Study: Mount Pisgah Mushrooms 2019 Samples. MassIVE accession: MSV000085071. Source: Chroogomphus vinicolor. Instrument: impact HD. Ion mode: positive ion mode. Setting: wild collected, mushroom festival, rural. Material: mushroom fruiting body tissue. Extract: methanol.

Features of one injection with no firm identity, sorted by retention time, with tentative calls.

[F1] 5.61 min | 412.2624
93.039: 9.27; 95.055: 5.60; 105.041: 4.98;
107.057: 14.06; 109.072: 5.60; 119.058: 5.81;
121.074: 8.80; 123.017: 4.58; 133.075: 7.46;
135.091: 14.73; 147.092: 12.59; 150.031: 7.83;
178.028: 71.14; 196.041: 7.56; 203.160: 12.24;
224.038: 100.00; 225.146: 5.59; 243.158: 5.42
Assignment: By mass alone: 135.091 C8H11N2+, 133.075 C8H9N2+.

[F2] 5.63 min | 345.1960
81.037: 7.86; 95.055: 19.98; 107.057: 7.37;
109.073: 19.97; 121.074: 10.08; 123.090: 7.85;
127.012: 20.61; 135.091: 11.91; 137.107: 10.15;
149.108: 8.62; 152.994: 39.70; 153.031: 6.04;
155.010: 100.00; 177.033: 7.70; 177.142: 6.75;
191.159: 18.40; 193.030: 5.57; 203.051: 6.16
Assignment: By mass alone: 137.107 C8H13N2+, 135.091 C8H11N2+.

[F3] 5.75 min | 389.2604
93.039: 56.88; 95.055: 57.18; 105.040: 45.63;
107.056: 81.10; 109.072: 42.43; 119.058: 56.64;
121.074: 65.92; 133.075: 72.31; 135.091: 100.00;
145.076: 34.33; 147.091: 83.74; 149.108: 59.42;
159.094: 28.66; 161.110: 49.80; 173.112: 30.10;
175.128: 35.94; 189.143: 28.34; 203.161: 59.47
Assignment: By mass alone: 147.091 C9H11N2+, 145.076 C9H9N2+, 135.091 C8H11N2+.
